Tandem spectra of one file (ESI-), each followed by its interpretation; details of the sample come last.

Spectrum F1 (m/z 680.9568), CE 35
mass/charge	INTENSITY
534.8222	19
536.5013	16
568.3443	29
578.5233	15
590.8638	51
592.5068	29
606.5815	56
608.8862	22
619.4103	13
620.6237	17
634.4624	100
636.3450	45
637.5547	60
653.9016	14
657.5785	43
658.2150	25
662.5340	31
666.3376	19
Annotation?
Reads as inorganic or metal-containing ion. Estimated probability 0.65. tR 5.1 min.

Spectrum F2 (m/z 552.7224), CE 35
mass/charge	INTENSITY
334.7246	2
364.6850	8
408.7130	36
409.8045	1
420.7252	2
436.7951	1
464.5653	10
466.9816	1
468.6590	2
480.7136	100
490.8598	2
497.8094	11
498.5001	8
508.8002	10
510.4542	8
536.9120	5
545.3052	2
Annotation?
Reads as inorganic or metal-containing ion. Estimated probability 0.65. The spectrum may be mixed. tR 5.2 min.

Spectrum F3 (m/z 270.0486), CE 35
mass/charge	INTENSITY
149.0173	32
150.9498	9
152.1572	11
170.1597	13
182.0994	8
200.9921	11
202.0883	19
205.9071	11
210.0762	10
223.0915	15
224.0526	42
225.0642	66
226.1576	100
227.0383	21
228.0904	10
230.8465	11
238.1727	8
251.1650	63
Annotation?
Tentative composition C15H9O5-. The selected precursor is its M+1 isotope peak. tR 6.1 min.

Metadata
Listed for the study as a whole: Petroselinum crispum, blank sample
Acquired on: LTQ-FT (Thermo Fisher Scientific)
Sample metadata: treatment: greenhouse grown, 15N labeled; tissue: shoot; organism: Petroselinum crispum; cultivar: Paramount
Study: LC-MS analysis of parsley
